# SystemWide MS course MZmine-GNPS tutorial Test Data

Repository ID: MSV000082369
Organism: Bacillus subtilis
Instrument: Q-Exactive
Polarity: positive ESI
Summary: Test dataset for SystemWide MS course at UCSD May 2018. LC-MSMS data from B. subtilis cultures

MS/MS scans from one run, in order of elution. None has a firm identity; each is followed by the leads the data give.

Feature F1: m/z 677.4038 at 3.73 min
strong (>30%): 286.1547 [C16H20N3O2+] 258.1600 [C15H20N3O+] 86.0965 [C5H12N+] 399.2395 [C22H31N4O3+] 241.1340 [C15H17N2O+]
medium (5-30%): 199.1805 [C11H23N2O+] 227.1754 [C12H23N2O2+] 159.0918 [C10H11N2+] 186.1279 [C13H16N+] 130.0650 [C9H8N+] 187.0865 [C11H11N2O+] 213.1385 [C14H17N2+] 279.1698 [C15H23N2O3+]
weak (<5%): 198.1283 [C14H16N+] 269.1286 110.0710 196.1125 512.3254 392.2560 627.9308 166.0864 354.2173 185.1649 120.0807 368.7267
Assignment: C37H53N6O6+; most likely C37H52N6O6 as [M+H]+. No structure assigned.
Ranked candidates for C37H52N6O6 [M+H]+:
- 0.08 CCC(C)C(NC(=O)C(N)CC(C)C)C(=O)NC(Cc1c[nH]c2ccccc12)C(=O)NC(C(=O)NC(Cc1ccccc1)C(=O)O)C(C)C (in silico)
- 0.06 CC(C)CC(NC(=O)C(CC(C)C)NC(=O)C(NC(=O)C(N)Cc1c[nH]c2ccccc12)C(C)C)C(=O)NC(Cc1ccccc1)C(=O)O (in silico)
- 0.86 something else

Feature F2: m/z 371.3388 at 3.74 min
strong (>30%): 371.3383 [C20H43N4O2+ (precursor)]
medium (5-30%): 353.3276 [C20H41N4O+] 336.3006 [C20H38N3O+] 294.2784 [C19H36NO+] 114.1026 [C5H12N3+] 293.2939 [C19H37N2+]
weak (<5%): 115.0865 [C5H11N2O+] 311.3045 [C19H39N2O+] 95.0862
Assignment: C20H43N4O2+; most likely C20H42N4O2 as [M+H]+. No structure assigned. Likely class: Fatty Acyls.
Ranked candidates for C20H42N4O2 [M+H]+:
- 0.09 CCCCCCCCCCCCC(O)CC(=O)NCCCCNC(=N)N (in silico)
- 0.04 CCCCCCCC(O)CCCCCCC(=O)NCCCCNC(=N)N (in silico)
- 0.87 something else

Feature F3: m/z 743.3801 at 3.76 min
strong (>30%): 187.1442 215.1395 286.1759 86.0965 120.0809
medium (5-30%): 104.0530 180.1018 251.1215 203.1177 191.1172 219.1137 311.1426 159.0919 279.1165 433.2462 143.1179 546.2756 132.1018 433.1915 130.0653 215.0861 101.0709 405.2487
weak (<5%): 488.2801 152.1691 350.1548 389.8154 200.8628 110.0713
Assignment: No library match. Formula: undetermined. By mass alone: 159.0919 C10H11N2+, 143.1179 C7H15N2O+, 130.0653 C9H8N+, 120.0809 C8H10N+, 101.0709 C4H9N2O+, 86.0965 C5H12N+. Often a marker: 159.0919 (tryptophan immonium), 120.0809 (phenylalanine immonium), 86.0965 (leucine or isoleucine immonium); isomers are possible.

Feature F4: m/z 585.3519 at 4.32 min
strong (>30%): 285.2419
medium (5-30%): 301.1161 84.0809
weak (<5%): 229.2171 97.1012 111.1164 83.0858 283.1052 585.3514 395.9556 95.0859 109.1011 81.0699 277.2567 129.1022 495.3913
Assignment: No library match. Ranked ion formulas (unconfirmed): C31H50N2NaO7+ (score 0.09, explains 88%). By mass alone: 84.0809 C5H10N+.

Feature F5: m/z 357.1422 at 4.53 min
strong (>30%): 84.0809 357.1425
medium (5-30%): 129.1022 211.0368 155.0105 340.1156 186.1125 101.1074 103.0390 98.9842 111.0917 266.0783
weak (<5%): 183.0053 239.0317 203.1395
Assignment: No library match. Ranked ion formulas (unconfirmed): C17H22N2NaO5+ (score 0.76, explains 100%). If right, neutral C17H22N2O5, [M+Na]+. Assuming C17H22N2NaO5+: fragments: 340.1156 C17H19NNaO5+, 266.0783 C14H13NNaO3+, 211.0368 C11H8NaO3+, 186.1125 C9H16NO3+, 129.1022 C6H13N2O+, 111.0917 C6H11N2+, 103.0390 C4H7O3+, 101.1074 C5H13N2+, 84.0809 C5H10N+. Neutral losses: NH3 to 340.1156.

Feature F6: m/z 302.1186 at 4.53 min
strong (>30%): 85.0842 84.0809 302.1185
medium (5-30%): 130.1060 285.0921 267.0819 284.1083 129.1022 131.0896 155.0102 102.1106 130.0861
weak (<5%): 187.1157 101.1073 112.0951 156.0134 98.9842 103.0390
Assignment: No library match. Formula: undetermined. Neutral losses: NH3 to 285.0921, H2O to 284.1083, H2O + NH3 to 267.0819. By mass alone: 129.1022 C6H13N2O+, 84.0809 C5H10N+. Often a marker: 84.0809 (lysine or pipecolate immonium); isomers are possible.

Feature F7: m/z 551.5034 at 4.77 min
strong (>30%): 551.5034 [C35H67O4+ (precursor)] 95.0856 [C7H11+] 81.0701 [C6H9+]
medium (5-30%): 109.1013 [C8H13+] 83.0856 [C6H11+] 85.1014 [C6H13+] 97.1012 [C7H13+] 123.1168 [C9H15+] 111.1167 [C8H15+] 137.1324 [C10H17+]
weak (<5%): 125.1325 [C9H17+] 447.3480 151.1485 [C11H19+] 150.9036 446.9291 307.9060 156.1764
Assignment: Best ion formula, uncertain: C35H67O4+.

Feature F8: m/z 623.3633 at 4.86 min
strong (>30%): 299.2575 [C18H35O3+] 85.0285 [C4H5O2+] 127.0390 [C6H7O3+]
medium (5-30%): 97.0284 [C5H5O2+] 145.0497 [C6H9O4+] 109.0285 [C6H5O2+] 95.0856 [C7H11+] 81.0337 [C5H5O+] 81.0701 [C6H9+] 183.0652 [C9H11O4+] 109.1013 [C8H13+] 111.1167 [C8H15+] 97.1012 [C7H13+] 83.0857 [C6H11+] 327.2528 [C19H35O4+] 99.0442 [C5H7O2+] 85.1012 [C6H13+] 447.3480 [C28H47O4+] 341.2685 [C20H37O4+] 123.1170 [C9H15+] 443.3014 [C24H43O7+] 201.0757 [C9H13O5+] 243.2306 103.0391 [C4H7O3+]
weak (<5%): 137.1326 [C10H17+] 425.2883 [C24H41O6+] 87.0441 225.2218 91.0391 207.2103 219.0864 151.1483 125.1326 129.0549 111.0441 171.0658
Assignment: Best ion formula, uncertain: C30H55O13+.

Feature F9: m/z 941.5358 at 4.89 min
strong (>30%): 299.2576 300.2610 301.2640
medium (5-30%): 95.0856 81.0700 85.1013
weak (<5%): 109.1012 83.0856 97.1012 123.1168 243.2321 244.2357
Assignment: Best ion formula, uncertain: C42H87O18P2+. Another ion of the same compound would help confirm this.

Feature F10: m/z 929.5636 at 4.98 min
strong (>30%): 419.2177 476.2746 [C21H44NNaO7P+] 401.2069
medium (5-30%): 299.2572 [C18H35O3+] 86.0965 [C5H12N+]
weak (<5%): 462.2823 199.1448 804.4070 290.8237 146.1874 277.9742 370.6651 103.0735
Assignment: C42H88N2NaO14P2+; most likely C21H44NO7P as [2M+Na]+. No structure assigned. Likely class: Glycerophospholipids. Another ion of the same compound would help confirm this.

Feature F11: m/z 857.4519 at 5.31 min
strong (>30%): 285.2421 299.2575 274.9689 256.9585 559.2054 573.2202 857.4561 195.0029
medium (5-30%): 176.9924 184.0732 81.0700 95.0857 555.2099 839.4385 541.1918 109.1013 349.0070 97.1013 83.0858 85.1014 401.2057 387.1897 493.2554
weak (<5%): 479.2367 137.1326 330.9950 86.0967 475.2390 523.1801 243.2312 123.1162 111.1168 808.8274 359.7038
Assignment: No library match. Formula: undetermined. By mass alone: 109.1013 C8H13+, 97.1013 C7H13+, 95.0857 C7H11+, 85.1014 C6H13+, 83.0858 C6H11+, 81.0700 C6H9+.

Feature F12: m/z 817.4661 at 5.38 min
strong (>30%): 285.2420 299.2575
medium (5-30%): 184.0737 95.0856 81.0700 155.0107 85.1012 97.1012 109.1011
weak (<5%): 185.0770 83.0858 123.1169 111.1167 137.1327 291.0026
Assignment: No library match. Formula: undetermined. By mass alone: 109.1011 C8H13+, 97.1012 C7H13+, 95.0856 C7H11+, 85.1012 C6H13+, 81.0700 C6H9+.

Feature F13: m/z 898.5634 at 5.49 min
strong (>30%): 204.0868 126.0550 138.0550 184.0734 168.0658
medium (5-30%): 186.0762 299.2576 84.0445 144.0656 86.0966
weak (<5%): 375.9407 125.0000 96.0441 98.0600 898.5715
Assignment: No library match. Formula: undetermined. By mass alone: 168.0658 C8H10NO3+, 144.0656 C6H10NO3+, 138.0550 C7H8NO2+, 126.0550 C6H8NO2+, 86.0966 C5H12N+, 84.0445 C4H6NO+. Often a marker: 84.0445 (glutamate or glutamine fragment); isomers are possible.

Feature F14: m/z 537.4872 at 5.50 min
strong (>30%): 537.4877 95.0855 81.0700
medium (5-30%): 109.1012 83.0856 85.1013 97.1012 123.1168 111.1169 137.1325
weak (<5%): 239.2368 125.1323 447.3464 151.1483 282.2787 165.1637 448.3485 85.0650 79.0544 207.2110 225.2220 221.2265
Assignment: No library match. Ranked ion formulas (unconfirmed): C34H65O4+ (score 0.88, explains 91%). Assuming C34H65O4+: peaks explained: 239.2368 C16H31O+, 151.1483 C11H19+, 137.1325 C10H17+, 125.1323 C9H17+, 123.1168 C9H15+, 111.1169 C8H15+, 109.1012 C8H13+, 97.1012 C7H13+, 95.0855 C7H11+, 85.1013 C6H13+, 83.0856 C6H11+, 81.0700 C6H9+.

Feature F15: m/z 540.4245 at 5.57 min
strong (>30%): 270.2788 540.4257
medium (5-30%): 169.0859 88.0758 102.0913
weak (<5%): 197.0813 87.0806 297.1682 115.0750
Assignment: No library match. Ranked ion formulas (unconfirmed): C31H58NO6+ (score 0.67, explains 93%). Assuming C31H58NO6+: fragment formulas: 270.2788 C17H36NO+, 197.0813 C10H13O4+, 169.0859 C9H13O3+, 87.0806 C5H11O+.

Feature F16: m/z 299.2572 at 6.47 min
strong (>30%): 299.2573 [C18H35O3+ (precursor)] 95.0857 [C7H11+]
medium (5-30%): 81.0701 [C6H9+] 85.1014 [C6H13+] 83.0855 [C6H11+] 258.2791 109.1014 [C8H13+] 123.1167 [C9H15+] 155.0677
weak (<5%): 211.1294 97.1011 [C7H13+] 153.9402 89.0599 117.0314
Assignment: Tentatively the lipid MG 15:0 (C18H36O4, [M+H-H2O]+).
